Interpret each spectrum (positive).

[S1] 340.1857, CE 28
Mz 70.0649 Int 689 "C4H8N+"
Mz 116.0703 Int 999 "C5H10NO2+"
Mz 179.1175 Int 49 "C10H15N2O+"
Mz 197.1280 Int 134
Mz 225.1228 Int 26
Mz 294.1805 Int 485 "C15H24N3O3+ loss of CH2O2"
Mz 340.1860 Int 226 "C16H26N3O5+ (precursor)"
-> [M+H]+ of C16H25N3O5; a weak lead is CCC(C)C(NC(=O)C1CCC(=O)N1)C(=O)N1CCCC1C(=O)O or something close to it. (p = 0.56).
Structure candidates for C16H25N3O5 [M+H]+, most likely first: CCC(C)C(NC(=O)C1CCC(=O)N1)C(=O)N1CCCC1C(=O)O 0.56; CC(C)CC(NC(=O)C1CCC(=O)N1)C(=O)N1CCCC1C(=O)O 0.11; other 0.33

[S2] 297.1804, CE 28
Mz 143.0699 Int 387 "C7H11O3+"
Mz 209.1166 Int 358 "C12H17O3+ loss of C3H8N2O"
Mz 223.1434 Int 288 "C12H19N2O2+ loss of C3H6O2"
Mz 227.1271 Int 999 "C12H19O4+ loss of C3H6N2"
Mz 251.1270 Int 333 "C14H19O4+ loss of CH6N2"
Mz 269.1487 Int 333 "C13H21N2O4+ loss of C2H4"
Mz 279.1331 Int 508
Mz 279.1695 Int 937 "C15H23N2O3+ loss of H2O"
Mz 281.0504 Int 398
Mz 297.1799 Int 569 "C15H25N2O4+ (precursor)"
-> Best ion formula, uncertain: C15H25N2O4+. (p = 0.59).

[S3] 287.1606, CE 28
Mz 59.0602 Int 71 "C2H7N2+"
Mz 95.0853 Int 102 "C7H11+"
Mz 109.1009 Int 82 "C8H13+"
Mz 223.1434 Int 455 "C12H19N2O2+ loss of CH2O2 + H2O"
Mz 227.1383 Int 139 "C11H19N2O3+ loss of C2H4O2"
Mz 228.1417 Int 179
Mz 229.1441 Int 341 "C12H21O4+ loss of CH2N2O"
Mz 241.1539 Int 999 "C12H21N2O3+ loss of CH2O2"
Mz 269.1488 Int 722 "C13H21N2O4+ loss of H2O"
Mz 287.1595 Int 418 "C13H23N2O5+ (precursor)"
-> Best ion formula, uncertain: C13H23N2O5+. (p = 0.76).

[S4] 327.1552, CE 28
Mz 95.0853 Int 59 "C7H11+"
Mz 98.9839 Int 127
Mz 103.0387 Int 91 "C4H7O3+"
Mz 134.0961 Int 149 "C9H12N+"
Mz 136.1117 Int 177 "C9H14N+"
Mz 179.1174 Int 417 "C10H15N2O+"
Mz 197.1279 Int 999
Mz 225.1227 Int 698 "C11H17N2O3+"
Mz 243.1333 Int 66 "C11H19N2O4+ loss of C4H4O2"
Mz 327.1542 Int 341 "C15H23N2O6+ (precursor)"
-> Best ion formula, uncertain: C15H23N2O6+. (p = 0.64).

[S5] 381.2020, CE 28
Mz 149.0593 Int 521 "C9H9O2+"
Mz 179.1174 Int 128 "C10H15N2O+"
Mz 197.1279 Int 999
Mz 215.1384 Int 739 "C10H19N2O3+"
Mz 253.1540 Int 191 "C13H21N2O3+"
Mz 279.1696 Int 146 "C15H23N2O3+"
Mz 307.1643 Int 103 "C16H23N2O4+ loss of C3H6O2"
Mz 345.1800 Int 390 "C19H25N2O4+ loss of 2 H2O"
Mz 363.1905 Int 542 "C19H27N2O5+ loss of H2O"
Mz 381.2009 Int 731 "C19H29N2O6+ (precursor)"
-> Best ion formula, uncertain: C19H29N2O6+. (p = 0.79).

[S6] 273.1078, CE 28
Mz 99.0550 Int 504 "C4H7N2O+"
Mz 111.0550 Int 999 "C5H7N2O+"
Mz 163.0861 Int 723 "C9H11N2O+"
Mz 165.1018 Int 385 "C9H13N2O+"
Mz 167.0698 Int 799 "C9H11O3+"
Mz 191.0810 Int 610 "C10H11N2O2+ loss of CH6O4"
Mz 209.0915 Int 637 "C10H13N2O3+ loss of CH2O2 + H2O"
Mz 227.1383 Int 398
Mz 237.0863 Int 508 "C11H13N2O4+ loss of 2 H2O"
Mz 273.1073 Int 383 "C11H17N2O6+ (precursor)"
-> Best ion formula, uncertain: C11H17N2O6+. (p = 0.86).

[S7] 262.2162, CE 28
Mz 60.0442 Int 306 "C2H6NO+"
Mz 74.0962 Int 118 "C4H12N+"
Mz 75.0996 Int 63
Mz 105.0696 Int 494 "C8H9+"
Mz 119.0852 Int 999 "C9H11+"
Mz 133.1008 Int 113 "C10H13+"
Mz 147.1164 Int 51 "C11H15+"
Mz 203.1788 Int 171 "C15H23+ loss of C2H5NO"
Mz 228.1417 Int 41
Mz 262.2158 Int 177 "C17H28NO+ (precursor)"
-> Likely formula C17H27NO ([M+H]+, ion C17H28NO+). (p = 0.83).

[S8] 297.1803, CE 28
Mz 67.0541 Int 57 "C5H7+"
Mz 100.0755 Int 266 "C5H10NO+"
Mz 109.1009 Int 81 "C8H13+"
Mz 137.0958 Int 76 "C9H13O+"
Mz 235.1800 Int 107 "C14H23N2O+ loss of CH2O3"
Mz 236.1640 Int 136 "C14H22NO2+ loss of CH3NO2"
Mz 254.1745 Int 185 "C14H24NO3+ loss of HNCO"
Mz 279.1697 Int 999 "C15H23N2O3+ loss of H2O"
Mz 281.0505 Int 56
Mz 297.1802 Int 275 "C15H25N2O4+ (precursor)"
-> Best ion formula, uncertain: C15H25N2O4+. (p = 0.56).

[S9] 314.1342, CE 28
Mz 99.0551 Int 389 "C4H7N2O+"
Mz 128.0578 Int 283
Mz 139.0864 Int 197 "C7H11N2O+"
Mz 141.0656 Int 222 "C6H9N2O2+"
Mz 152.1068 Int 260 "C9H14NO+"
Mz 156.0891 Int 291
Mz 167.0812 Int 206 "C8H11N2O2+"
Mz 171.0761 Int 999 "C7H11N2O3+"
Mz 185.0917 Int 952 "C8H13N2O3+"
Mz 314.1341 Int 233 "C13H20N3O6+ (precursor)"
-> Best ion formula, uncertain: C13H20N3O6+. This ion alone may not settle the call. (p = 0.75).

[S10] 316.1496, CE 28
Mz 74.0962 Int 999 "C4H12N+"
Mz 134.0678 Int 61
Mz 152.1066 Int 73 "C9H14NO+"
Mz 185.0916 Int 53 "C8H13N2O3+"
Mz 195.1123 Int 93 "C10H15N2O2+"
Mz 238.1180 Int 69 "C11H16N3O3+ loss of C2H6O3"
Mz 256.1285 Int 262 "C11H18N3O4+ loss of C2H4O2"
Mz 274.1391 Int 53 "C11H20N3O5+ loss of C2H2O"
Mz 298.1099 Int 203
Mz 316.1493 Int 105 "C13H22N3O6+ (precursor)"
-> Best ion formula, uncertain: C13H22N3O6+. (p = 0.52).

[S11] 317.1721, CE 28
Mz 103.0387 Int 27
Mz 109.1009 Int 31
Mz 136.1117 Int 40 "C9H14N+"
Mz 179.1174 Int 193 "C10H15N2O+"
Mz 197.1279 Int 999
Mz 215.1385 Int 57 "C10H19N2O3+"
Mz 255.1697 Int 27
Mz 271.1645 Int 30
Mz 299.1594 Int 280 "C14H23N2O5+ loss of H2O"
Mz 317.1698 Int 96 "C14H25N2O6+ (precursor)"
-> Best ion formula, uncertain: C14H25N2O6+. (p = 0.78).

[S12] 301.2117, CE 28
Mz 97.0645 Int 72 "C6H9O+"
Mz 109.1009 Int 54 "C8H13+"
Mz 113.0706 Int 777 "C5H9N2O+"
Mz 179.1174 Int 55
Mz 197.1279 Int 200
Mz 227.1384 Int 170 "C11H19N2O3+ loss of C4H10O"
Mz 265.1540 Int 54
Mz 265.1903 Int 177 "C15H25N2O2+ loss of 2 H2O"
Mz 283.2008 Int 686 "C15H27N2O3+ loss of H2O"
Mz 301.2114 Int 999 "C15H29N2O4+ (precursor)"
-> Best ion formula, uncertain: C15H29N2O4+. (p = 0.66).

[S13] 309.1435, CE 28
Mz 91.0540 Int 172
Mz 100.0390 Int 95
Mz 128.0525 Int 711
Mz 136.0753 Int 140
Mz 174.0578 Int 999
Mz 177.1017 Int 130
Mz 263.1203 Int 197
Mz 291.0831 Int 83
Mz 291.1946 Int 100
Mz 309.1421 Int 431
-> Best ion formula, uncertain: C13H22N2NaO5+. This ion alone may not settle the call.

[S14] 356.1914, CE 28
Mz 73.0282 Int 999 "C3H5O2+"
Mz 89.0595 Int 428 "C4H9O2+"
Mz 133.0856 Int 324 "C6H13O3+"
Mz 155.0811 Int 171
Mz 177.1117 Int 96 "C8H17O4+"
Mz 197.1279 Int 94
Mz 243.1333 Int 144
Mz 283.1744 Int 882 "C12H27O7+ loss of C2H3NO2"
Mz 311.1692 Int 313 "C13H27O8+ loss of CH3NO"
Mz 356.1908 Int 363 "C14H30NO9+ (precursor)"
-> Likely formula C14H26O9 ([M+NH4]+, ion C14H30NO9+). (p = 0.77).
Structure candidates for C14H26O9 [M+NH4]+, most likely first: O=C(O)CCOCCOCCOCCOCCOCCC(=O)O 0.19; O=COCCOCCOCCOCCOCCOCCOC=O (in silico) 0.14; other 0.67

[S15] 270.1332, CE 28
Mz 60.0442 Int 495 "C2H6NO+"
Mz 91.0540 Int 288 "C7H7+"
Mz 119.0853 Int 398 "C9H11+"
Mz 129.0696 Int 169 "C10H9+"
Mz 147.0801 Int 376 "C10H11O+"
Mz 164.1066 Int 999 "C10H14NO+"
Mz 165.0906 Int 310 "C10H13O2+"
Mz 206.1171 Int 216 "C12H16NO2+ loss of CH2O2 + H2O"
Mz 228.1225 Int 176 "C11H18NO4+ loss of C2H2O"
Mz 270.1330 Int 237 "C13H20NO5+ (precursor)"
-> Best ion formula, uncertain: C13H20NO5+. (p = 0.90).
